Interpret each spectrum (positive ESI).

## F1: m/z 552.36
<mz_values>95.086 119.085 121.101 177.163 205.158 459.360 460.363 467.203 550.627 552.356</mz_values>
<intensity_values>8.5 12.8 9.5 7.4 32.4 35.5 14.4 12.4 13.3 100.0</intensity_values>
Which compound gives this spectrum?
Small ions: 121.101 C9H13+, 119.085 C9H11+, 95.086 C7H11+. Elutes at 1142 s.

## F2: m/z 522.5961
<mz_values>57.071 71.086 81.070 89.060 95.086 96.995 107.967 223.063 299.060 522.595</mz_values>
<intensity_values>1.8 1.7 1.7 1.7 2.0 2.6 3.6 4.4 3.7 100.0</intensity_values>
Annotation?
Small ions: 95.086 C7H11+, 71.086 C5H11+, 57.071 C4H9+. Elutes at 1143 s.

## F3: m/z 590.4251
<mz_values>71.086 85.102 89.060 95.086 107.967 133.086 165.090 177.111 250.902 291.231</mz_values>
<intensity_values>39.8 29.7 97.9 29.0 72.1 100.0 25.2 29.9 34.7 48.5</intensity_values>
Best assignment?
Small ions: 89.060 C4H9O2+, 85.102 C6H13+, 71.086 C5H11+. Often a marker: 89.060 (polyethylene glycol unit); isomers are possible. Elutes at 1143 s.

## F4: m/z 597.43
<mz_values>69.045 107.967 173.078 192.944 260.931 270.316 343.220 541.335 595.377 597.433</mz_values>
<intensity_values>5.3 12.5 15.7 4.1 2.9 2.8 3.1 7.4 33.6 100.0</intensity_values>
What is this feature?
Small ions: 69.045 C3H5N2+. Elutes at 1145 s.

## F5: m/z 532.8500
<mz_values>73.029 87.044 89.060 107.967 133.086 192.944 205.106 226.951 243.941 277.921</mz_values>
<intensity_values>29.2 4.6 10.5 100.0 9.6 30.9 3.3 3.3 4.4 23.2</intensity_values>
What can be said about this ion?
Reads as inorganic or metal-containing ion. Elutes at 1146 s.

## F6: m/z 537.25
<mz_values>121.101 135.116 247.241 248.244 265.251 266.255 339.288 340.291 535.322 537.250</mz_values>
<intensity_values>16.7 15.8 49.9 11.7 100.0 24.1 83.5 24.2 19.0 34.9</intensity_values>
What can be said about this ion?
Small ions: 135.116 C10H15+, 121.101 C9H13+. Elutes at 1146 s.

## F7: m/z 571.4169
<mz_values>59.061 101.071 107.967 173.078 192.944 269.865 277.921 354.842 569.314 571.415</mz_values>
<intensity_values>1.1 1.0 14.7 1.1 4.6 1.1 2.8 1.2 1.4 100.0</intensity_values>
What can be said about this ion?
Small ions: 101.071 C4H9N2O+, 59.061 C2H7N2+. Elutes at 1147 s.

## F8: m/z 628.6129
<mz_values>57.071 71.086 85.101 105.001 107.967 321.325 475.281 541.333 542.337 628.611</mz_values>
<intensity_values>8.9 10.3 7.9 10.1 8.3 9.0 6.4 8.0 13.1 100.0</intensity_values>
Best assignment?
Small ions: 85.101 C6H13+, 71.086 C5H11+, 57.071 C4H9+. Elutes at 1154 s.

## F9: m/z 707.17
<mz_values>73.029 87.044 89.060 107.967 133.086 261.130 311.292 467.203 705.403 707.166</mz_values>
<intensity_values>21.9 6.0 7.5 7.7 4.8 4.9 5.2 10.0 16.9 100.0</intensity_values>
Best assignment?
Small ions: 89.060 C4H9O2+, 87.044 C4H7O2+, 73.029 C3H5O2+. Often a marker: 89.060 (polyethylene glycol unit); isomers are possible. Elutes at 1156 s.

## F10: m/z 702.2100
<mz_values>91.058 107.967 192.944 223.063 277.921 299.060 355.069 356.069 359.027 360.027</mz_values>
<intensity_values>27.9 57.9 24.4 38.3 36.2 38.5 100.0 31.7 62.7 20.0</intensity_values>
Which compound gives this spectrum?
Reads as siloxane background ion. Elutes at 1163 s.

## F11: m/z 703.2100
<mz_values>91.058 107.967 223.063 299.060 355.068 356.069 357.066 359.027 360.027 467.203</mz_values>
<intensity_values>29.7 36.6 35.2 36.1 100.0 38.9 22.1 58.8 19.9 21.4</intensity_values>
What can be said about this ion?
Reads as siloxane background ion. Elutes at 1166 s.

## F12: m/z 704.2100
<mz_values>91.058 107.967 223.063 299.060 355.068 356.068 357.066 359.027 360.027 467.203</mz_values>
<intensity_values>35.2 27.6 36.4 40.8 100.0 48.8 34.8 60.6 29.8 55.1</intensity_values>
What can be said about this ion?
Reads as siloxane background ion. Elutes at 1169 s.

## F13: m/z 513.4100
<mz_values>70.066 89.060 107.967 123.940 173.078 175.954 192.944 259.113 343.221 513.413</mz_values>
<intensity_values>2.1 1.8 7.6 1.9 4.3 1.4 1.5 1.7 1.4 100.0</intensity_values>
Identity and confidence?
Small ions: 89.060 C4H9O2+, 70.066 C4H8N+. Often a marker: 89.060 (polyethylene glycol unit), 70.066 (proline immonium); isomers are possible. Elutes at 1171 s.

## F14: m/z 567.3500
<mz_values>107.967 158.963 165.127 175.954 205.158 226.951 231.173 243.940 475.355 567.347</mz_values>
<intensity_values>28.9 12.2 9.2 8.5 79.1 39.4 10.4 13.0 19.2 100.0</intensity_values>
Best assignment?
No annotation. Elutes at 1175 s.

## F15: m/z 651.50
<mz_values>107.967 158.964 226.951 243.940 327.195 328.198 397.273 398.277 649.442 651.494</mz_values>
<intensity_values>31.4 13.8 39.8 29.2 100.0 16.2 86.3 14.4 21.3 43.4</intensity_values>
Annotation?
Unassigned. Elutes at 1177 s.

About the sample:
Sample origin: Nostoc punctiforme
MS platform: Q Exactive
Study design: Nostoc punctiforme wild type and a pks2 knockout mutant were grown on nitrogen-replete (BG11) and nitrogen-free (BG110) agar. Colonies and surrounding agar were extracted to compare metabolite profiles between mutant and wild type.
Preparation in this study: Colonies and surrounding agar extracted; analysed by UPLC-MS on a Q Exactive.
Genotype: wild type
Strain: ATCC 29133 (PCC 73102)
Extract: colony and surrounding agar
Title: Nostoc punctiforme ATCC 29133
